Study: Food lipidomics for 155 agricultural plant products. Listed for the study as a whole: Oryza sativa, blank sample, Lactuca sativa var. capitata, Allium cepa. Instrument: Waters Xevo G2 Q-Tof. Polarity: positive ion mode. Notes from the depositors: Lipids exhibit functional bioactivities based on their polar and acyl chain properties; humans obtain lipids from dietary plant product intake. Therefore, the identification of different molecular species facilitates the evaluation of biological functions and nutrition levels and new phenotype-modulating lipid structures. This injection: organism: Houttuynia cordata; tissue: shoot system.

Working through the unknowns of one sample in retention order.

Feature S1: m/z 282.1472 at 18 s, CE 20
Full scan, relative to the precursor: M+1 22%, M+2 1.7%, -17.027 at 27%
204.083;100 = C15H10N+ (loss of C3H10O2)
191.084;73 = C15H11+ (loss of C3H9NO2)
107.052;43
234.104;38
219.082;34 = C16H11O+ (loss of C2H9NO)
190.080;34
176.060;34
233.097;31 = C17H13O+ (loss of CH7NO)
235.111;30 = C17H15O+ (loss of CH5NO)
251.103;27
189.080;27
250.107;24
178.079;24
203.089;20
Annotation: Likely formula C18H19NO2 ([M+H]+, ion C18H20NO2+). Estimated probability 0.79.
Structure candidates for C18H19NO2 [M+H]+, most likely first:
- COc1c(O)ccc2c1-c1cccc3c1C(C2)N(C)CC3 0.06
- N-Nornuciferine hydrochloride(4846-19-9 free base), COc1cc2c3c(c1OC)-c1ccccc1CC3NCC2 0.06
- other 0.88

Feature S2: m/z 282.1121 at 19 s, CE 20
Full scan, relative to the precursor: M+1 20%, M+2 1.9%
204.082;100 = C15H10N+ (loss of C2H6O3)
219.080;43 = C16H11O+ (loss of CH5NO2)
177.071;38 = C14H9+ (loss of C3H7NO3)
234.102;31
178.077;29
205.064;29 = C15H9O+ (loss of C2H7NO2)
179.087;27 = C14H11+ (loss of C3H5NO3)
176.053;23
145.055;22
236.075;21
192.089;19
235.072;17
107.049;16 = C7H7O+ (loss of C10H9NO2)
191.094;15
Annotation: Ion formula probably C17H16NO3+. A better scan would help confirm this. Estimated probability 0.76.

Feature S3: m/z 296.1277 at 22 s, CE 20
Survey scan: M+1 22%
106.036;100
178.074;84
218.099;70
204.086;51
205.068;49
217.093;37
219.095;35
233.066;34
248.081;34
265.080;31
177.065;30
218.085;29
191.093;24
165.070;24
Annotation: Ion formula probably C18H18NO3+. Another ion of the same compound would help confirm this. Much of the strong signal is not assigned to this ion.

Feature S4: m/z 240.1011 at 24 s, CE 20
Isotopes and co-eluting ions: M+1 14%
121.027;100 = C7H5O2+ (loss of C8H9N)
105.033;13 = C7H5O+ (loss of C8H9NO)
120.079;10
122.031;9
200.089;4
Annotation: Ion formula probably C15H14NO2+. Estimated probability 0.81.

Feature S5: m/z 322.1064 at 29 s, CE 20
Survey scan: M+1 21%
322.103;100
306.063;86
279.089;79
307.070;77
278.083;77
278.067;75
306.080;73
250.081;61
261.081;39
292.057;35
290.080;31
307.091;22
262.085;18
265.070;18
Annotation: Losses from the precursor: CH4O to 290.080.

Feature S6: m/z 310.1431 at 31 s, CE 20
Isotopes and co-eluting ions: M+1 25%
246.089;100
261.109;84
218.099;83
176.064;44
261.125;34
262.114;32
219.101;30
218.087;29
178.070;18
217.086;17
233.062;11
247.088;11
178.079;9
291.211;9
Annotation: Ion formula probably C19H20NO3+. Much of the strong signal is not assigned to this ion.

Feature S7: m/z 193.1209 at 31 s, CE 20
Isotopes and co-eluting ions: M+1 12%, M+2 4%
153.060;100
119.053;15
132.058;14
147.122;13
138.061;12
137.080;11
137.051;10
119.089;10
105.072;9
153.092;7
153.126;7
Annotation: Ion formula probably C12H17O2+. A better scan would help confirm this. Much of the strong signal is not assigned to this ion.

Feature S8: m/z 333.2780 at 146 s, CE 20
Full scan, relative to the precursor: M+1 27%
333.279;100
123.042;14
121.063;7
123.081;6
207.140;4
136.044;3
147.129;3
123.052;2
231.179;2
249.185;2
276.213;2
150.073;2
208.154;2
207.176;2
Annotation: Ranked ion formulas (unconfirmed): C22H37O2+, score 0.66. Top candidate: [M+H]+ of C22H36O2. Assuming C22H37O2+: main product ions: 249.185 C16H25O2+, 207.176 C14H23O+, 207.140 C13H19O2+, 123.081 C8H11O+, 123.042 C7H7O2+, 121.063 C8H9O+.

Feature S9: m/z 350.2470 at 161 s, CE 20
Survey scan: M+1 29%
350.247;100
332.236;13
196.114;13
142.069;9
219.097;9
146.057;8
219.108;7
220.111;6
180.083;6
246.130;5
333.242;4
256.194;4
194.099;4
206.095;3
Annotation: Ion formula probably C24H32NO+. A better scan would help confirm this.

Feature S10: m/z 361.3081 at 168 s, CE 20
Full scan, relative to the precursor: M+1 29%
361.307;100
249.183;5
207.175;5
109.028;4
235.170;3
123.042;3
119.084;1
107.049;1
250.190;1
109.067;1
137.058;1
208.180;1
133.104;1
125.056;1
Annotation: Ranked ion formulas (unconfirmed): C24H41O2+, score 0.79. Assuming C24H41O2+: assigned ions: 249.183 C16H25O2+, 235.170 C15H23O2+, 207.175 C14H23O+, 137.058 C8H9O2+, 123.042 C7H7O2+, 119.084 C9H11+, 109.028 C6H5O2+, 107.049 C7H7O+.

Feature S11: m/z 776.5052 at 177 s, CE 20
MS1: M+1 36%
277.177;100 = C17H25O3+
589.441;67 = C36H61O6+ (loss of C4H14NO5P)
635.492;48 = C38H67O7+ (loss of C2H8NO4P)
776.494;30
590.451;23
733.132;23
636.495;20
278.180;12
730.476;11
589.476;9 = C37H66O3P+ (loss of C3H9NO8)
249.188;8 = C16H25O2+
731.503;8
221.197;7
593.639;7
Annotation: Ion formula probably C40H75NO11P+.

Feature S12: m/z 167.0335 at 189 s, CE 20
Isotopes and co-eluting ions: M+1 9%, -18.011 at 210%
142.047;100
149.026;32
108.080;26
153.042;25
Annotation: Ion formula probably C8H7O4+. Much of the strong signal is not assigned to this ion.

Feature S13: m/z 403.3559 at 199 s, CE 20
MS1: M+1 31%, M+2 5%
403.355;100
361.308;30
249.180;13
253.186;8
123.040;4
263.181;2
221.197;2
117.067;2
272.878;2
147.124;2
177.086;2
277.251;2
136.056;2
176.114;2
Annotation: Losses from the precursor: C3H6 to 361.308. Low-mass fragments fit 147.124 C5H15N4O+.

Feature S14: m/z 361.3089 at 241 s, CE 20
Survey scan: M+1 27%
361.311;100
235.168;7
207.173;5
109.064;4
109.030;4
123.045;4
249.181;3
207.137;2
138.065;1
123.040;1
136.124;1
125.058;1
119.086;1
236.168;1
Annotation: Ranked ion formulas (unconfirmed): C24H41O2+, score 0.69. Assuming C24H41O2+: peaks explained: 235.168 C15H23O2+, 207.173 C14H23O+, 207.137 C13H19O2+, 123.045 C7H7O2+, 119.086 C9H11+, 109.064 C7H9O+.

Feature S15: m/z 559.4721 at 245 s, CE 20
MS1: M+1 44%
361.309;100
389.304;63 = C23H42NaO3+ (loss of C11H22O)
362.311;22
390.304;17
263.164;11
235.170;6
362.332;4
361.243;4
Annotation: Ion formula probably C34H64NaO4+. Another ion of the same compound would help confirm this. Estimated probability 0.73.

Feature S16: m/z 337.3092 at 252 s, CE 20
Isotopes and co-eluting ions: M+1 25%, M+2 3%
155.143;100 = C10H19O+ (loss of C12H22O)
109.101;88 = C8H13+
211.170;73 = C13H23O2+ (loss of C9H18)
107.088;71
337.311;69 = C22H41O2+ (precursor)
135.118;62 = C10H15+
147.117;58 = C11H15+ (loss of C11H26O2)
106.073;54
123.117;34 = C9H15+
105.070;33 = C8H9+
124.113;33
119.108;30 = C6H15O2+
135.087;28
183.135;27
Annotation: Ion formula probably C22H41O2+. Estimated probability 0.55.

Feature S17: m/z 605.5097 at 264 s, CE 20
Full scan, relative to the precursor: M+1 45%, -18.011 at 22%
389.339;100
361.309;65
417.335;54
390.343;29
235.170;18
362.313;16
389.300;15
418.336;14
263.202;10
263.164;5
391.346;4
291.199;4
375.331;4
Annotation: Ranked ion formulas (unconfirmed): C33H69N2O7+, score 0.50. Top candidate: [M+H]+ of C33H68N2O7. Assuming C33H69N2O7+: fragment formulas: 417.335 C22H45N2O5+, 389.339 C21H45N2O4+, 389.300 C20H41N2O5+, 361.309 C19H41N2O4+, 263.202 C17H27O2+, 263.164 C16H23O3+, 235.170 C15H23O2+.

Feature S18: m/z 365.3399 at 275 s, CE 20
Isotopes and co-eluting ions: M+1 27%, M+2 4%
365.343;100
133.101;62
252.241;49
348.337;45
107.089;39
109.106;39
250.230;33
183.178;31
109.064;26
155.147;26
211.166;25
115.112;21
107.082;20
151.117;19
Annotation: Unknown.

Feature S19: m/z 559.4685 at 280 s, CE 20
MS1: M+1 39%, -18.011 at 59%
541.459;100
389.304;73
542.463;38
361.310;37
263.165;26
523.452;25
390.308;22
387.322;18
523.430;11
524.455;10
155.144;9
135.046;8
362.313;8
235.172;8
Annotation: Losses from the precursor: H2O to 541.459, 2 H2O to 523.452. Ranked ion formulas (unconfirmed): C31H63N2O6+, score 0.55. Top candidate: [M+H]+ of C31H62N2O6. Assuming C31H63N2O6+: main product ions: 541.459 C31H61N2O5+, 523.452 C31H59N2O4+, 389.304 C20H41N2O5+, 387.322 C21H43N2O4+, 361.310 C19H41N2O4+, 263.165 C16H23O3+, 235.172 C15H23O2+, 155.144 C10H19O+.

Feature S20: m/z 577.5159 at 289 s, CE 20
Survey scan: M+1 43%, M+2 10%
379.355;100 = C25H47O2+ (loss of C12H22O2)
351.328;83 = C23H43O2+
365.343;76 = C24H45O2+
377.336;35
199.165;28
380.373;21
155.142;18 = C10H19O+
380.350;17
366.344;16
109.105;16
333.315;16 = C23H41O+
352.331;16
227.202;13 = C14H27O2+
183.176;13 = C12H23O+
Annotation: Ion formula probably C37H69O4+. Another ion of the same compound would help confirm this. Estimated probability 0.62.

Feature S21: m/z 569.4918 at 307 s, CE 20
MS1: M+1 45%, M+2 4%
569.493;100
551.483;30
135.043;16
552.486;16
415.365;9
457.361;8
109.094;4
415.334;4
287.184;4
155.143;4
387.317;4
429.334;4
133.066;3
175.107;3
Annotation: Losses from the precursor: H2O to 551.483.

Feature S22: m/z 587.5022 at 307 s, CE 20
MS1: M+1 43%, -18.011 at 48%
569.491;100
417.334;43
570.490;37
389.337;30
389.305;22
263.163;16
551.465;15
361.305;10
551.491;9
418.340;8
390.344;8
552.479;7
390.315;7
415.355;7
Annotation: Losses from the precursor: H2O to 569.491. Ranked ion formulas (unconfirmed): C33H67N2O6+, score 0.24.

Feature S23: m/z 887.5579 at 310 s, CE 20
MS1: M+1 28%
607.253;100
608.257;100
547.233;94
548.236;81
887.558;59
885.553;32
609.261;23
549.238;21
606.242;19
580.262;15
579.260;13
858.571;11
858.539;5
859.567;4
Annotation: Likely formula C55H72N4O6 ([M+H]+, ion C55H73N4O6+). What was isolated is the M+2 isotope of that ion. Estimated probability 0.73.

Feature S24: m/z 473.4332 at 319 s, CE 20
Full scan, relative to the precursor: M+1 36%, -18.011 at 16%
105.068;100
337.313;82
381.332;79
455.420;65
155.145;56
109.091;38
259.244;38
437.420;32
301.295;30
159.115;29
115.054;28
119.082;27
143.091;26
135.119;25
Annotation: Losses from the precursor: H2O to 455.420. Ranked ion formulas (unconfirmed): C27H57N2O4+, score 0.10.

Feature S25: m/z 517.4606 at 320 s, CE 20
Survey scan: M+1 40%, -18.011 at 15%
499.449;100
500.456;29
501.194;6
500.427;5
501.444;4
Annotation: Losses from the precursor: H2O to 499.449. Ranked ion formulas (unconfirmed): C29H61N2O5+, score 0.10.

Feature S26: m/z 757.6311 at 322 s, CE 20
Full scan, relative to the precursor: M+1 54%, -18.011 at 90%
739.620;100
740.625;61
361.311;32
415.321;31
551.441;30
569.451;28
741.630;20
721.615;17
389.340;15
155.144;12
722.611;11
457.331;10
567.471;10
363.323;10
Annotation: Losses from the precursor: H2O to 739.620, 2 H2O to 721.615. Ranked ion formulas (unconfirmed): C43H85N2O8+, score 0.28; C46H86NaO6+, score 0.10.

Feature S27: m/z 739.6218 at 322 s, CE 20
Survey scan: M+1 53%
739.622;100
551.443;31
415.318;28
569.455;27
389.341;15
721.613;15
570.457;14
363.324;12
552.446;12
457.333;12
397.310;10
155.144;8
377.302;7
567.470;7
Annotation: Losses from the precursor: H2O to 721.613. Ranked ion formulas (unconfirmed): C46H84NaO5+, score 0.26.

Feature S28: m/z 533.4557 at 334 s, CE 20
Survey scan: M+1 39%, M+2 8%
533.459;100 = C34H61O4+ (precursor)
139.039;40 = C7H7O3+
155.034;28 = C7H7O4+
165.059;4
514.475;4
137.060;3 = C8H9O2+
127.040;3 = C6H7O3+
165.051;3
151.040;3 = C8H7O3+
515.453;3
123.045;3 = C7H7O2+
147.049;3
166.054;2
515.478;2
Annotation: Ion formula probably C34H61O4+. Estimated probability 0.89.

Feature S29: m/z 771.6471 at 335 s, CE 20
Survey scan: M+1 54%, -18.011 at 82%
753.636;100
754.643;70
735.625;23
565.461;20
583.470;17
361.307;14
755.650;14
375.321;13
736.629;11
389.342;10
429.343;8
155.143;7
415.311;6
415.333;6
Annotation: Losses from the precursor: H2O to 753.636, 2 H2O to 735.625.
